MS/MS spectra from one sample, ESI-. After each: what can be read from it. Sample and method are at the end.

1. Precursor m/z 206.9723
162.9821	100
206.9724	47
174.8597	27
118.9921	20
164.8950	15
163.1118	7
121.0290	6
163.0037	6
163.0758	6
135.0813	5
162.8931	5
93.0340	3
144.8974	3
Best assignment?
Likely inorganic or metal-containing ion. A better scan would help confirm this. The spectrum may be mixed. Retention 16.6 min. Collision energy 25.

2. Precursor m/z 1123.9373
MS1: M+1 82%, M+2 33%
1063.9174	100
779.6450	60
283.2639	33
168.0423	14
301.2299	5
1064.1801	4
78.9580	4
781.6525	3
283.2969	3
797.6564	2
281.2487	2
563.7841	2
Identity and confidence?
Ion formula probably C66H128N2O9P-. Retention 16.6 min. Collision energy 25.
Fragment ions: m/z 1063.9174 C64H124N2O7P- (C2H4O2 lost); m/z 779.6450 C46H88N2O5P-; m/z 283.2639 C18H35O2-; m/z 168.0423 C4H11NO4P-
Candidates for C65H127N2O7P [M+HCOO]-, with the chance of each: CCCCCCCCC=CCCCCCCCCCCCCCC(=O)NC(COP(=O)([O-])OCC[N+](C)(C)C)C(C=CCCCCCCCCCCCCC)OC(=O)CCCCCCCCCCCCCCCCC, p=0.11; CCCCCCCCC=CCCCCCCCCCCCCCCCC(=O)NC(COP(=O)([O-])OCC[N+](C)(C)C)C(C=CCCCCCCCCCCC)OC(=O)CCCCCCCCCCCCCCCCC, p=0.08; something else, p=0.81

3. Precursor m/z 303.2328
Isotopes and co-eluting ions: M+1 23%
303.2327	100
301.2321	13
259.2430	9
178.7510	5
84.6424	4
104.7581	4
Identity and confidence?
Composition C20H31O2-; not identified further. A better scan would help confirm this. Retention 16.7 min. Collision energy 25.

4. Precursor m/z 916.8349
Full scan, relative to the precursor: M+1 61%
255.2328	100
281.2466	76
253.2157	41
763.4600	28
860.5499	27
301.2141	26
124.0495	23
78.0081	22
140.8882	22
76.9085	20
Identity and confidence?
Ion formula probably C58H110NO6-. Retention 16.7 min. Collision energy 25.

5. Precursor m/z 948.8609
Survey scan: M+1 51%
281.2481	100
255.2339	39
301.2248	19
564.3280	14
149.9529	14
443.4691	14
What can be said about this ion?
Ion formula probably C59H114NO7-. Retention 16.7 min. Collision energy 25.
Fragment ions: m/z 281.2481 C18H33O2-

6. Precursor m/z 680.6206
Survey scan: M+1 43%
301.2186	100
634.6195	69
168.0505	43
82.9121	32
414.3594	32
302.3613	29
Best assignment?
Composition C42H82NO5-; not identified further. Retention 16.7 min. Collision energy 25.

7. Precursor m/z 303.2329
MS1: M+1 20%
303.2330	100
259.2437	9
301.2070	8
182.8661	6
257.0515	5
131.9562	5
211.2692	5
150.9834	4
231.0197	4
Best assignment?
Ion formula probably C20H31O2-. Possibly formed in the source. Retention 16.8 min. Collision energy 25.

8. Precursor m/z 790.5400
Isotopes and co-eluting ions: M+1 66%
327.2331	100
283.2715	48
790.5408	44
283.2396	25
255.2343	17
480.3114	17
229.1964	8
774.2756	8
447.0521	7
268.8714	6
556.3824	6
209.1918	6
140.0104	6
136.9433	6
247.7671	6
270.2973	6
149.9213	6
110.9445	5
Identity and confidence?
C45H77NO8P-; most likely C45H78NO8P as [M-H]-. No structure assigned. Likely class: Glycerophospholipids. A better scan would help confirm this. Retention 16.8 min. Collision energy 25.
Fragment ions: m/z 790.5408 precursor; m/z 480.3114 C30H42NO4-; m/z 327.2331 C22H31O2-; m/z 229.1964 C17H25-; m/z 209.1918 C14H25O-

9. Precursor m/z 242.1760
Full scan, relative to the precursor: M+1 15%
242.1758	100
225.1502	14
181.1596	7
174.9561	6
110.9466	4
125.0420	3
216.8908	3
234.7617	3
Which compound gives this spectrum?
C13H24NO3-; most likely C13H25NO3 as [M-H]-. No structure assigned. A better scan would help confirm this. Retention 16.8 min. Collision energy 25.
Fragment ions: m/z 242.1758 precursor; m/z 225.1502 C13H21O3- (NH3 lost); m/z 181.1596 C12H21O- (CH3NO2 lost)
Candidates for C13H25NO3 [M-H]-, with the chance of each: 2-amino-4-oxotridecanoic acid, CCCCCCCCCC(=O)CC(N)C(=O)O, p=0.07; 13-amino-13-oxotridecanoic acid, NC(=O)CCCCCCCCCCCC(=O)O (in silico), p=0.03; something else, p=0.90

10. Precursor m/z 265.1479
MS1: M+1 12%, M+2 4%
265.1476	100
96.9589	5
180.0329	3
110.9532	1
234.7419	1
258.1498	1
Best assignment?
Ion formula probably C12H25O4S-. Retention 16.8 min. Collision energy 25.

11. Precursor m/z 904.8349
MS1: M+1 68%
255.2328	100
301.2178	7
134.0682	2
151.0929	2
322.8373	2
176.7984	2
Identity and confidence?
Ion formula probably C57H110NO6-. Retention 16.8 min. Collision energy 25.
Fragment ions: m/z 301.2178 C20H29O2-; m/z 255.2328 C16H31O2-

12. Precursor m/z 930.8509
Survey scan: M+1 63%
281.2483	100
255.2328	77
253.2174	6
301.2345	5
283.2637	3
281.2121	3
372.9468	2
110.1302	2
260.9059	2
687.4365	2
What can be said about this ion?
Ion formula probably C59H112NO6-. A better scan would help confirm this. Retention 16.8 min. Collision energy 25.
Fragment ions: m/z 281.2483 C18H33O2-; m/z 255.2328 C16H31O2-; m/z 253.2174 C16H29O2-

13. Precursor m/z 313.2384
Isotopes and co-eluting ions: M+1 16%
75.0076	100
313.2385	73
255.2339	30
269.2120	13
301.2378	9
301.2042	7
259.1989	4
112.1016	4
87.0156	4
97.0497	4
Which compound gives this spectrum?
C18H33O4-; most likely C18H34O4 as [M-H]-. No structure assigned. Retention 16.8 min. Collision energy 25.

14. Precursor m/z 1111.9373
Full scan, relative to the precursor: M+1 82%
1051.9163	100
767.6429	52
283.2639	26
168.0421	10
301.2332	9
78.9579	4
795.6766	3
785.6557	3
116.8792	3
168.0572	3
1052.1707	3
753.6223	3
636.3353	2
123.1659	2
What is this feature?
Ion formula probably C65H128N2O9P-. Retention 16.8 min. Collision energy 25.
Fragment ions: m/z 1051.9163 C63H124N2O7P- (C2H4O2 lost); m/z 767.6429 C45H88N2O5P-; m/z 283.2639 C18H35O2-; m/z 168.0421 C4H11NO4P-
Candidates for C64H127N2O7P [M+HCOO]-, with the chance of each: CCCCCCCCCCCCC=CC(OC(=O)CCCCCCCCCCCCCCCCC)C(COP(=O)([O-])OCC[N+](C)(C)C)NC(=O)CCCCCCCCCCCCCCCCCCCCCCC, p=0.25; something else, p=0.75

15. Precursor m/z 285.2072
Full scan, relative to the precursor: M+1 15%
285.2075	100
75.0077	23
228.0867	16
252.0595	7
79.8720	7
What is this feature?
C16H29O4-; most likely C16H30O4 as [M-H]-. No structure assigned. Retention 16.8 min. Collision energy 25.

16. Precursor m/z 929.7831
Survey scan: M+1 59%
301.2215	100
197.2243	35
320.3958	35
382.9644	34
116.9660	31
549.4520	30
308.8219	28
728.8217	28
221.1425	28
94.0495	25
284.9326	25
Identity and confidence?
Ion formula probably C58H105O8-. Much of the strong signal is not assigned to this ion. Retention 16.9 min. Collision energy 25.

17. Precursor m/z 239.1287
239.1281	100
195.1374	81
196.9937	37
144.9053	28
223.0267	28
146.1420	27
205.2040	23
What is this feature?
Ion formula probably C13H19O4-. Another ion of the same compound would help confirm this. The spectrum may be mixed. Retention 16.9 min. Collision energy 25.

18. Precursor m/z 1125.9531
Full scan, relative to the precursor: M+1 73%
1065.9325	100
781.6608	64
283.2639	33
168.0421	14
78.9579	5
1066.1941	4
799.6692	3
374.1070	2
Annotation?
Tentatively CCCCCCCCCCCCCC=CC(OC(=O)CCCCCCCCCCCCCCCCC)C(COP(=O)([O-])OCC[N+](C)(C)C)NC(=O)CCCCCCCCCCCCCCCCCCCCCCC or a related isomer (C65H129N2O7P, [M+HCOO]-). Retention 16.9 min. Collision energy 25.
Fragment ions: m/z 1065.9325 C64H126N2O7P- (C2H4O2 lost); m/z 781.6608 C46H90N2O5P-; m/z 283.2639 C18H35O2-; m/z 168.0421 C4H11NO4P-
Candidates for C65H129N2O7P [M+HCOO]-, with the chance of each: CCCCCCCCCCCCCC=CC(OC(=O)CCCCCCCCCCCCCCCCC)C(COP(=O)([O-])OCC[N+](C)(C)C)NC(=O)CCCCCCCCCCCCCCCCCCCCCCC, p=0.16; CCCCCCCCCCCC=CC(OC(=O)CCCCCCCCCCCCCCCCC)C(COP(=O)([O-])OCC[N+](C)(C)C)NC(=O)CCCCCCCCCCCCCCCCCCCCCCCCC, p=0.07; something else, p=0.77

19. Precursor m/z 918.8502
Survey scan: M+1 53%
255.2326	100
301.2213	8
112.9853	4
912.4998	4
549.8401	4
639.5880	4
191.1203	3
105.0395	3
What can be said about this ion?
Ion formula probably C58H112NO6-. Likely class: Fatty Acyls. Retention 16.9 min. Collision energy 25.
Fragment ions: m/z 255.2326 C16H31O2-

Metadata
Sample origin: Mus musculus
Mass spectrometer: Thermo Q Exactive Plus Orbitrap
Preparation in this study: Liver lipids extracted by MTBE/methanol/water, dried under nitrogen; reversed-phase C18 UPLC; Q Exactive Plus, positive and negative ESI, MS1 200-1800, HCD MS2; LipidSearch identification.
Genotype: wild type
Material: liver
Method: negative mode, reversed phase C18
Treatment: 24 h fasting, no NAC
This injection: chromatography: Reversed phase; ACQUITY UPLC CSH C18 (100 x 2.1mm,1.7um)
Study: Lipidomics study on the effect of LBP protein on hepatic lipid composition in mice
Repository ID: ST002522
